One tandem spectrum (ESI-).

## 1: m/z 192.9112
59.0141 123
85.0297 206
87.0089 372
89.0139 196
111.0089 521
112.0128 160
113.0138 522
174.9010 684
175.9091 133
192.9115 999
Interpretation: Likely inorganic or metal-containing ion. A better scan would help confirm this. Estimated probability 0.78. The spectrum may be mixed. Eluted at 6.5 min. CE 40.

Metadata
Mass spectrometer: Thermo Orbitrap Exploris 120
This injection: run type: pooled QC; chromatography: HILIC; Premier ZHILIC column (2.1 × 100 mm, 1.7 μm); material: Colon
Dataset: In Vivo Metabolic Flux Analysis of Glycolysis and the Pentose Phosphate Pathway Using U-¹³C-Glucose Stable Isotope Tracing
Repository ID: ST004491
